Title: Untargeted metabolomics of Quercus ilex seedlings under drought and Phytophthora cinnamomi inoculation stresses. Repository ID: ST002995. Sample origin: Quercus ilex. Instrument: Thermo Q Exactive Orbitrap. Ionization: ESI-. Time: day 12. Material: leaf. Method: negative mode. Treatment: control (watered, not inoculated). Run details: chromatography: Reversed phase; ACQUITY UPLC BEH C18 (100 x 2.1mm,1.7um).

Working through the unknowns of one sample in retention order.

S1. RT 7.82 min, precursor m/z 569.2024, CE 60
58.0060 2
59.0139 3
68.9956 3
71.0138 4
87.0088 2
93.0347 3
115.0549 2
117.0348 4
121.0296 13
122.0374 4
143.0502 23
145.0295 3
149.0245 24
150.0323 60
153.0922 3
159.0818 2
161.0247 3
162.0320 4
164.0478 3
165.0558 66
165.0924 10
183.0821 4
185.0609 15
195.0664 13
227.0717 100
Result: Tentative composition C30H33O11-. The spectrum may be mixed.
Assigned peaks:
- 121.0296 C7H5O2-
- 143.0502 C10H7O-
- 149.0245 C8H5O3-
- 150.0323 C8H6O3-•
- 165.0558 C9H9O3-
- 165.0924 C10H13O2-
- 183.0821 C13H11O-
- 185.0609 C12H9O2-
- 195.0664 C10H11O4-
- 227.0717 C14H11O3-

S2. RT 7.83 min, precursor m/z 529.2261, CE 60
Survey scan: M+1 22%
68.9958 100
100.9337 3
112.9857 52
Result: Tentative composition C23H38NaO12-. Another ion of the same compound would help confirm this.
Assigned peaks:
- 68.9958 CH2NaO2-
- 112.9857 C2H2NaO4-

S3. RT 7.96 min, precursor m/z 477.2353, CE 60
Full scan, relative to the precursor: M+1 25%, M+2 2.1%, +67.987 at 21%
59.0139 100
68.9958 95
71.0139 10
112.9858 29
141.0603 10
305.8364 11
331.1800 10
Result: Small ions: 71.0139 C3H3O2-, 59.0139 C2H3O2-. Formula: undetermined. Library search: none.

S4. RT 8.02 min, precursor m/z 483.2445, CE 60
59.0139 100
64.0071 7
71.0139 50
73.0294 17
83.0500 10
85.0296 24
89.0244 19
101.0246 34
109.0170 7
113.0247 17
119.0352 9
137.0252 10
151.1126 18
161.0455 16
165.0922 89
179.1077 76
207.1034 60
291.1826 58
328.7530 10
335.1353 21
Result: Tentative composition C21H39O12-. The spectrum may be mixed.
Assigned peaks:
- 59.0139 C2H3O2-
- 71.0139 C3H3O2-
- 73.0294 C3H5O2-
- 83.0500 C5H7O-
- 85.0296 C4H5O2-
- 89.0244 C3H5O3-
- 101.0246 C4H5O3-
- 113.0247 C5H5O3-
- 119.0352 C4H7O4-
- 137.0252 C7H5O3-
- 151.1126 C10H15O-
- 161.0455 C6H9O5-
- 165.0922 C10H13O2-
- 179.1077 C11H15O2-
- 207.1034 C12H15O3-
- 335.1353 C14H23O9- (loss of C7H16O3)

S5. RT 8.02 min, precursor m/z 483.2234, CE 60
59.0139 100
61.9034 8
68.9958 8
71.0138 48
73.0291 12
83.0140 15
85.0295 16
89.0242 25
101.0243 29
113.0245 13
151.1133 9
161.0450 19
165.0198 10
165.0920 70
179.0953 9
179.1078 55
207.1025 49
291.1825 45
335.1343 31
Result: Tentative composition C24H35O10-. The spectrum may be mixed.
Assigned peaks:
- 59.0139 C2H3O2-
- 71.0138 C3H3O2-
- 73.0291 C3H5O2-
- 83.0140 C4H3O2-
- 85.0295 C4H5O2-
- 89.0242 C3H5O3-
- 101.0243 C4H5O3-
- 113.0245 C5H5O3-
- 151.1133 C10H15O-
- 161.0450 C6H9O5-
- 165.0198 C8H5O4-
- 165.0920 C10H13O2-
- 179.1078 C11H15O2-
- 207.1025 C12H15O3-
- 291.1825 C14H27O6- (loss of C10H8O4)
- 335.1343 C14H23O9- (loss of C10H12O)

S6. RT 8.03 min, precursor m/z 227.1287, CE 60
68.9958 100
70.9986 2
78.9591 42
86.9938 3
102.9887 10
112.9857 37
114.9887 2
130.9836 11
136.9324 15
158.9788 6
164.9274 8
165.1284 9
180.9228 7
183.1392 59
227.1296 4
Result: Likely formula C12H20O4 ([M-H]-, ion C12H19O4-). Some main peaks are unassigned, so the spectrum may be mixed. The spectrum may be mixed.

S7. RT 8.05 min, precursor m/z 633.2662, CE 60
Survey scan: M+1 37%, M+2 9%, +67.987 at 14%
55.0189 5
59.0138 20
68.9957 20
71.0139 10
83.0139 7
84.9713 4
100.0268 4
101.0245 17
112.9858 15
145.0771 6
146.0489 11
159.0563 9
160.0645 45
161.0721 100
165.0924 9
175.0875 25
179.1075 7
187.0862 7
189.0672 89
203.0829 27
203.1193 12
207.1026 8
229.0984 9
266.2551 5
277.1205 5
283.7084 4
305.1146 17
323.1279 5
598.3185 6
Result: Small ions: 165.0924 C10H13O2-, 145.0771 C9H9N2-, 101.0245 C4H5O3-, 83.0139 C4H3O2-, 71.0139 C3H3O2-, 59.0138 C2H3O2-. Formula: undetermined. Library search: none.

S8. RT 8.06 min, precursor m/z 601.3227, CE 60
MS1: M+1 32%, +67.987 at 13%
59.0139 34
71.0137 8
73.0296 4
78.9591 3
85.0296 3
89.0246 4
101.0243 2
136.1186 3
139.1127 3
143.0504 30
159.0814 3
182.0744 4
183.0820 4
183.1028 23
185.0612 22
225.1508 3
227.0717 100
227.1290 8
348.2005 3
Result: The ion is C30H49O12-. A better scan would help confirm this.
Assigned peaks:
- 59.0139 C2H3O2-
- 71.0137 C3H3O2-
- 73.0296 C3H5O2-
- 143.0504 C10H7O-
- 183.0820 C13H11O-
- 183.1028 C10H15O3-
- 185.0612 C12H9O2-
- 227.0717 C14H11O3-
- 227.1290 C12H19O4-

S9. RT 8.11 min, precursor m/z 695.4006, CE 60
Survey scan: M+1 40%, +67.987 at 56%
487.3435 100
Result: Likely Arjunglucoside II, CC1(C)CCC2(C(=O)OC3OC(CO)C(O)C(O)C3O)CCC3(C)C(=CCC4C5(C)CC(O)C(O)C(C)(CO)C5CCC43C)C2C1 or a close isomer (C36H58O10, [M+HCOO]-). Class: Prenol lipids.
Assigned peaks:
- 487.3435 C30H47O5-

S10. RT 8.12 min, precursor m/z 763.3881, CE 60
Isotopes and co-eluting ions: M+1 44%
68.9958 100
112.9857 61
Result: The ion is C38H60NaO14-. Another ion of the same compound would help confirm this.
Assigned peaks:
- 68.9958 CH2NaO2-
- 112.9857 C2H2NaO4-

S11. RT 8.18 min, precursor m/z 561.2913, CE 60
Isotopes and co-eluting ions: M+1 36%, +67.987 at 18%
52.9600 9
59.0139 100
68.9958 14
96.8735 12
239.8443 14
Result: Tentative composition C27H45O12-.
Assigned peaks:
- 59.0139 C2H3O2-

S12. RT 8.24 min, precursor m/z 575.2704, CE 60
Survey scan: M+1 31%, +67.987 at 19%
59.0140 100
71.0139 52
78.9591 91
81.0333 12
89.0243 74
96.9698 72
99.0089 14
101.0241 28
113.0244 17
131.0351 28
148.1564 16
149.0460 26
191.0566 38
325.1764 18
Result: Tentative composition C27H43O13-.
Assigned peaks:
- 59.0140 C2H3O2-
- 71.0139 C3H3O2-
- 89.0243 C3H5O3-
- 99.0089 C4H3O3-
- 101.0241 C4H5O3-
- 113.0244 C5H5O3-
- 131.0351 C5H7O4-
- 149.0460 C5H9O5-
- 191.0566 C7H11O6-

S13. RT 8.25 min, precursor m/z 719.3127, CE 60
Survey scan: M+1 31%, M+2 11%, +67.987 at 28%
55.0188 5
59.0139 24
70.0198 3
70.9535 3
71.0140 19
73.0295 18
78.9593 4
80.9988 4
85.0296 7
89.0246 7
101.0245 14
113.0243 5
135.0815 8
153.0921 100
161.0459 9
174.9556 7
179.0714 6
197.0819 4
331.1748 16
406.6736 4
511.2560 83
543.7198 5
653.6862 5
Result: Tentative composition C33H51O17-. Class: Prenol lipids.
Assigned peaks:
- 55.0188 C3H3O-
- 59.0139 C2H3O2-
- 71.0140 C3H3O2-
- 73.0295 C3H5O2-
- 85.0296 C4H5O2-
- 89.0246 C3H5O3-
- 101.0245 C4H5O3-
- 113.0243 C5H5O3-
- 135.0815 C9H11O-
- 153.0921 C9H13O2-
- 161.0459 C6H9O5-
- 179.0714 C10H11O3-
- 197.0819 C10H13O4-
- 511.2560 C26H39O10-

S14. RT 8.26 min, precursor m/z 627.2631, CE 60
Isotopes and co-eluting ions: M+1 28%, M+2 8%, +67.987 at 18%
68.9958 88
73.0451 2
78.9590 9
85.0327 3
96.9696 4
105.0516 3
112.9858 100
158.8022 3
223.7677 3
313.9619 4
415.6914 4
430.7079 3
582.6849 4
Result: Tentative composition C28H44NaO14-. Another ion of the same compound would help confirm this.
Assigned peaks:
- 68.9958 CH2NaO2-
- 112.9858 C2H2NaO4-

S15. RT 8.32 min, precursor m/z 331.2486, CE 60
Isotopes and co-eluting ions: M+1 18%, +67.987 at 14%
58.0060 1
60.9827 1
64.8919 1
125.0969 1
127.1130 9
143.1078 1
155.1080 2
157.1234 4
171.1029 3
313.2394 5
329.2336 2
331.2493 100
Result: Likely formula C18H36O5 ([M-H]-, ion C18H35O5-). Class: Fatty Acyls.
Chance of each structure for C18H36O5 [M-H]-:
- 0.30 Isophloionolic acid, O=C(O)CCCCCCCC(O)C(O)CCCCCCCCO
- 0.19 9,10,11-trihydroxyoctadecanoic acid, CCCCCCCC(O)C(O)C(O)CCCCCCCC(=O)O
- 0.03 9,10,13-trihydroxystearic acid, CCCCCC(O)CCC(O)C(O)CCCCCCCC(=O)O
- 0.48 something else
Assigned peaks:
- 125.0969 C8H13O-
- 127.1130 C8H15O-
- 143.1078 C8H15O2- (loss of C10H20O3)
- 155.1080 C9H15O2- (loss of C9H20O3)
- 157.1234 C9H17O2- (loss of C9H18O3)
- 171.1029 C9H15O3- (loss of C9H20O2)
- 313.2394 C18H33O4- (loss of H2O)
- 331.2493 C18H35O5- precursor

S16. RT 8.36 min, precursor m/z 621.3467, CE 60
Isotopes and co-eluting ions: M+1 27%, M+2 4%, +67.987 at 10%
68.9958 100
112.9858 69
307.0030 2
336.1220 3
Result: Tentative composition C28H54NaO13-. Another ion of the same compound would help confirm this.
Assigned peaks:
- 68.9958 CH2NaO2-
- 112.9858 C2H2NaO4-
